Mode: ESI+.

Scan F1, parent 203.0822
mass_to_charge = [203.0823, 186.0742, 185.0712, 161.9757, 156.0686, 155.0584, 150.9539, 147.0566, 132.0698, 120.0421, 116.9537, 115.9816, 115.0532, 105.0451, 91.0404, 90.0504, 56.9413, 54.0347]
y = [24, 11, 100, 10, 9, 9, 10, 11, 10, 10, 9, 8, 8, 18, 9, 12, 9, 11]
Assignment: Tentatively Vasicinone, O=c1c2ccccc2nc2n1CCC2O (C11H10N2O2, [M+H]+). Confidence 0.58. Observed at 1653 s.
Structure candidates for C11H10N2O2 [M+H]+, most likely first: Vasicinone, O=c1c2ccccc2nc2n1CCC2O (0.58); something else (0.42)
Fragment ions: m/z 54.0347 C3H4N+ (loss of C8H7NO2); m/z 105.0451 C6H5N2+ (loss of C5H6O2); m/z 185.0712 C11H9N2O+ (loss of H2O); m/z 203.0823 precursor

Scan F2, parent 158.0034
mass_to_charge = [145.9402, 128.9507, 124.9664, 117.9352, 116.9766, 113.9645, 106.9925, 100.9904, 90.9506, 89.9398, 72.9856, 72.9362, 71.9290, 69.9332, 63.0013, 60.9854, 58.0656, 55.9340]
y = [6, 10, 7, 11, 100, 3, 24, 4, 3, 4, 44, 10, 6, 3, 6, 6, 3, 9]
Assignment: Likely inorganic or metal-containing ion. Confidence 0.80. Observed at 1656 s.

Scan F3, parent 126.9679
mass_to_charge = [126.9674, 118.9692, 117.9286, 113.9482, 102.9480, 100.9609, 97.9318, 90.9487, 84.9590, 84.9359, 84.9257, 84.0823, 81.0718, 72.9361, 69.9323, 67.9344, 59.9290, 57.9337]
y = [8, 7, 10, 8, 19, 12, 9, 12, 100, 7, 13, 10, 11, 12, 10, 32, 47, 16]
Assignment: Likely inorganic or metal-containing ion. Confidence 0.80. Observed at 1652 s.

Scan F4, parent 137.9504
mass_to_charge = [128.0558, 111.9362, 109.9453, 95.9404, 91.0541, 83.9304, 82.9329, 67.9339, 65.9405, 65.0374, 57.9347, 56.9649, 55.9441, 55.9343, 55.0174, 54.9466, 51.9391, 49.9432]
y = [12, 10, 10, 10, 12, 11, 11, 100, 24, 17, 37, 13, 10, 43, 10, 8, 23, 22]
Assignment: Likely inorganic or metal-containing ion. Confidence 0.80. Observed at 1653 s.

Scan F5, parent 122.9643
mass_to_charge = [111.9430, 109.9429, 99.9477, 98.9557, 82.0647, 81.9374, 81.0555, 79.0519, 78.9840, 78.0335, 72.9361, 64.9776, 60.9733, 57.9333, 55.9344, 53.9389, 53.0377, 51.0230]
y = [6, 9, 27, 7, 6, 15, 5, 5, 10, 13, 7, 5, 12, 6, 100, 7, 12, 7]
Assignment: Likely inorganic or metal-containing ion. Confidence 0.80. Observed at 1660 s.

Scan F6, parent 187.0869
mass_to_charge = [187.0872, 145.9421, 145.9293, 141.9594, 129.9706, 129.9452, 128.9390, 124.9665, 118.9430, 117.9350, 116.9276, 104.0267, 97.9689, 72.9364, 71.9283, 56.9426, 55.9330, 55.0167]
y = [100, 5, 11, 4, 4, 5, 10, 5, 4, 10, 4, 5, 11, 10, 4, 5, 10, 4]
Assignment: Unknown. Observed at 1656 s.

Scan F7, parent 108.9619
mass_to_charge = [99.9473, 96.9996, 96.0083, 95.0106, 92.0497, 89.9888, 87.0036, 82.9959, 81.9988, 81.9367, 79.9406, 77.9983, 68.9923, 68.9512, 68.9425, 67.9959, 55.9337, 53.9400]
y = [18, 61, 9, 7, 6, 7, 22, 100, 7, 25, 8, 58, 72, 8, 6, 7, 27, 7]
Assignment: No confident match or formula. Observed at 1654 s.

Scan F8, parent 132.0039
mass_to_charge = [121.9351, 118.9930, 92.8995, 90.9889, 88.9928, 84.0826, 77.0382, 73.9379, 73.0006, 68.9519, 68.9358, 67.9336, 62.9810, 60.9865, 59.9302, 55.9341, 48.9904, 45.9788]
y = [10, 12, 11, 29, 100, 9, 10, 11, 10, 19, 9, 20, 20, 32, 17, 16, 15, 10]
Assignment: No annotation. Observed at 1654 s.

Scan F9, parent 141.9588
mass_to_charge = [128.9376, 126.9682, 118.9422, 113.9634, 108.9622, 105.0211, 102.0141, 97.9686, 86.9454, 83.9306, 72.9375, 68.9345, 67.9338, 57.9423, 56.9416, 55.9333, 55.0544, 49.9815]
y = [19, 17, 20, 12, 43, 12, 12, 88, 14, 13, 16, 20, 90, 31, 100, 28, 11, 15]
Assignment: Likely inorganic or metal-containing ion. Confidence 0.80. Observed at 1660 s.

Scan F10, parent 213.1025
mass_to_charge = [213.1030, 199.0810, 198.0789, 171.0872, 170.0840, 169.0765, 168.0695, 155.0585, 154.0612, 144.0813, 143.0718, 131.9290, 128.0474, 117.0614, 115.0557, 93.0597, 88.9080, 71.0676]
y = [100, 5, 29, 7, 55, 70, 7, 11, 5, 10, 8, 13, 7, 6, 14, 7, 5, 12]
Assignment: Likely formula C13H12N2O ([M+H]+, ion C13H13N2O+). A better scan would help confirm this. Confidence 0.89. Observed at 1653 s.
Structure candidates for C13H12N2O [M+H]+, most likely first: Harmine, COc1ccc2c(c1)[nH]c1c(C)nccc12 (0.48); 6-Methoxyharman, COc1ccc2[nH]c3c(C)nccc3c2c1 (0.07); something else (0.45)
Fragment ions: m/z 144.0813 C10H10N+ (loss of C3H3NO); m/z 169.0765 C11H9N2+ (loss of C2H4O); m/z 170.0840 C11H10N2+•; m/z 198.0789 C12H10N2O+•; m/z 213.1030 precursor

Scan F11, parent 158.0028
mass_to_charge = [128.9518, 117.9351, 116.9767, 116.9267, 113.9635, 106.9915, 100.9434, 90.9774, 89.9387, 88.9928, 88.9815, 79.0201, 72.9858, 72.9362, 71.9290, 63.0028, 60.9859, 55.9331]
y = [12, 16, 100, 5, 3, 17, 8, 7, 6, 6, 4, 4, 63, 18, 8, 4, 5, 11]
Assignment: Likely inorganic or metal-containing ion. Confidence 0.80. Observed at 1655 s.

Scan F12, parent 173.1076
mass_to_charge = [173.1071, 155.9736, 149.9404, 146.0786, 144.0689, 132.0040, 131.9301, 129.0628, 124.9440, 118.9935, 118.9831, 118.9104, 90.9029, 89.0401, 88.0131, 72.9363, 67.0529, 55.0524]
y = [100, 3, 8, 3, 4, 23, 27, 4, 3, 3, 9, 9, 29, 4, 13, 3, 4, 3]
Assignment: Best ion formula, uncertain: C11H13N2+. A better scan would help confirm this. Observed at 1652 s.

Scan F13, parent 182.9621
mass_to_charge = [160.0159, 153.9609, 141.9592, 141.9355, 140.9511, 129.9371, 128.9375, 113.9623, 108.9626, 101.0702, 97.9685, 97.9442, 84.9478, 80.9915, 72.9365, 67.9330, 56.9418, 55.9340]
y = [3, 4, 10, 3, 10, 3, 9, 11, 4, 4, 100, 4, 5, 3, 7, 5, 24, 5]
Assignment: Likely inorganic or metal-containing ion. Confidence 0.80. Observed at 1656 s.

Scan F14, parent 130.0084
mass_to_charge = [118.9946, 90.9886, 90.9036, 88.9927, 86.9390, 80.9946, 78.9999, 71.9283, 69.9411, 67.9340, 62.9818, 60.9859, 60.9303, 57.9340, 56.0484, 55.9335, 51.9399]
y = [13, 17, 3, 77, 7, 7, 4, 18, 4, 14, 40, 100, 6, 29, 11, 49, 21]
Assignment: Likely inorganic or metal-containing ion. A better scan would help confirm this. Confidence 0.78. Observed at 1658 s.

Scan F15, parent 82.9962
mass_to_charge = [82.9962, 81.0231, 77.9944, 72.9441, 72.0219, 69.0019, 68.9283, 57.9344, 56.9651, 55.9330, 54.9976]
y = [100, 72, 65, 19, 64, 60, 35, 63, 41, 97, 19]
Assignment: Likely inorganic or metal-containing ion. A better scan would help confirm this. Confidence 0.77. Observed at 1658 s.

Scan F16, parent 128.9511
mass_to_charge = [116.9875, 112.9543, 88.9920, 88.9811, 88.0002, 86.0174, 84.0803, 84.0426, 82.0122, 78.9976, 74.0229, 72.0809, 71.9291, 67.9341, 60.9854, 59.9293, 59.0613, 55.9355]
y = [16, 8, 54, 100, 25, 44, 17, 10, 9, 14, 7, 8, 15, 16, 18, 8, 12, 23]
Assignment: Likely inorganic or metal-containing ion. Confidence 0.80. Observed at 1657 s.

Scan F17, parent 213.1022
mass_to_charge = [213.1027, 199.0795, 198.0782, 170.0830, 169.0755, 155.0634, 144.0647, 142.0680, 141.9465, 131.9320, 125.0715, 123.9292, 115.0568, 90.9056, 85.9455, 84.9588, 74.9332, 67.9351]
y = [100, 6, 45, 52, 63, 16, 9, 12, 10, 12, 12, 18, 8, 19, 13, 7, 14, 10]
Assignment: Likely formula C13H12N2O ([M+H]+, ion C13H13N2O+). A better scan would help confirm this. Confidence 0.84. Observed at 1654 s.
Structure candidates for C13H12N2O [M+H]+, most likely first: Harmine, COc1ccc2c(c1)[nH]c1c(C)nccc12 (0.23); 6-Methoxyharman, COc1ccc2[nH]c3c(C)nccc3c2c1 (0.15); 7-methoxy-1-methyl-2H-pyrido[3,4-b]indole, COc1ccc2c3cc[nH]c(C)c-3nc2c1 (0.03); something else (0.59)
Fragment ions: m/z 125.0715 C6H9N2O+ (loss of C7H4); m/z 169.0755 C11H9N2+ (loss of C2H4O); m/z 170.0830 C11H10N2+•; m/z 198.0782 C12H10N2O+•; m/z 213.1027 precursor

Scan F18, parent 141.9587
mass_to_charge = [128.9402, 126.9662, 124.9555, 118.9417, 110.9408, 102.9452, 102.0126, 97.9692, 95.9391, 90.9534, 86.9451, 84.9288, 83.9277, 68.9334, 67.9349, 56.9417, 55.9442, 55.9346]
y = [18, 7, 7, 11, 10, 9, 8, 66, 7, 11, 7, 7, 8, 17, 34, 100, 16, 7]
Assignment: Likely inorganic or metal-containing ion. Confidence 0.80. Observed at 1659 s.

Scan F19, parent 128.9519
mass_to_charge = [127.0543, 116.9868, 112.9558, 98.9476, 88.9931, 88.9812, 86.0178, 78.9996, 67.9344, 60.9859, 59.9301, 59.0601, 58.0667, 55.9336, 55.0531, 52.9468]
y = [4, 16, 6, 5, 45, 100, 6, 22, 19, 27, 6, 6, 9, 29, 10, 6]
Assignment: Likely inorganic or metal-containing ion. Confidence 0.80. Observed at 1658 s.

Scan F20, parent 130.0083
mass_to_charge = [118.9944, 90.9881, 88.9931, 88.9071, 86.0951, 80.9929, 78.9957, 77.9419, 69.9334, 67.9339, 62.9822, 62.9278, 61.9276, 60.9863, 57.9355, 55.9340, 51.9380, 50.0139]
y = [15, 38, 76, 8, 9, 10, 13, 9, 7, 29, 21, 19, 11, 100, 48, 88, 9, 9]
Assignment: Likely inorganic or metal-containing ion. A better scan would help confirm this. Confidence 0.78. Observed at 1656 s.

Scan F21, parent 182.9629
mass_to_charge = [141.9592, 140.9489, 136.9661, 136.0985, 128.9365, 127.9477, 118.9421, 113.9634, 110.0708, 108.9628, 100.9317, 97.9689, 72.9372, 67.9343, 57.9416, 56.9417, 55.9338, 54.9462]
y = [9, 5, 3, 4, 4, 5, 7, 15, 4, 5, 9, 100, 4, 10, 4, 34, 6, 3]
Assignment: Likely inorganic or metal-containing ion. Confidence 0.80. Observed at 1657 s.

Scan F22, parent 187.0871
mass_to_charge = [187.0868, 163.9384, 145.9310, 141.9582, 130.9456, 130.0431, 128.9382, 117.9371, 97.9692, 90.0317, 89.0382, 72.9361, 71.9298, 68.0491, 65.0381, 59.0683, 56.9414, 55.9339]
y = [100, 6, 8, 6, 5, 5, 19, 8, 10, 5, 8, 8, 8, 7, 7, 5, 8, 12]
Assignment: By mass alone: 89.0382 C7H5+, 68.0491 C4H6N+, 65.0381 C5H5+. Observed at 1657 s.

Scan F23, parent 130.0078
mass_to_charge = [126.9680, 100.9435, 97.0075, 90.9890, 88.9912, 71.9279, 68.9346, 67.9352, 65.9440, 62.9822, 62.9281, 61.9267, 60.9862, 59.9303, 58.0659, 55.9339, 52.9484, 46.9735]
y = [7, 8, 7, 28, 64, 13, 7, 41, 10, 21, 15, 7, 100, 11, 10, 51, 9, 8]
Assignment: Likely inorganic or metal-containing ion. A better scan would help confirm this. Confidence 0.74. Observed at 1657 s.

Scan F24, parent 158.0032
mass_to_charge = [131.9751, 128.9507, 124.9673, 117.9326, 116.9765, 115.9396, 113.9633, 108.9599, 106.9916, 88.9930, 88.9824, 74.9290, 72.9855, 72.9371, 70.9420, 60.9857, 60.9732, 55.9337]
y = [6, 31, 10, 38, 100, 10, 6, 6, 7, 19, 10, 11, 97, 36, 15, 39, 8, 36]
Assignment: Likely inorganic or metal-containing ion. Confidence 0.80. Observed at 1656 s.

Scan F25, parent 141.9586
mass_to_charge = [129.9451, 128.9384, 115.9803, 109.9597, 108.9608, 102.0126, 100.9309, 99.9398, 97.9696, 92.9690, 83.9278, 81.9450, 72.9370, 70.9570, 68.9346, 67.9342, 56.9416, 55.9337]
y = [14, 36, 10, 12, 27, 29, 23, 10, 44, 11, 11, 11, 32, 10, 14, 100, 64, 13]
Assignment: Likely inorganic or metal-containing ion. Confidence 0.80. Observed at 1659 s.

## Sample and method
Species: Pseudomonas aeruginosa
Mass spectrometer: timsTOF Pro
Study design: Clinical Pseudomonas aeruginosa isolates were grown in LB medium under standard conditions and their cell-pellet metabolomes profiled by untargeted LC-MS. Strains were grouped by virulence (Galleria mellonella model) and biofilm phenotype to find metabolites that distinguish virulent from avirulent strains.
Sample metadata: medium: LB medium; extract: methanol; material: bacterial cell pellet; strain: isolate ESP046; time: grown to OD600 about 2; method: reversed-phase C18 LC-MS, ESI positive, timsTOF Pro
Title: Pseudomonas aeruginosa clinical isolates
Tags: Pseudomonas aeruginosa
MassIVE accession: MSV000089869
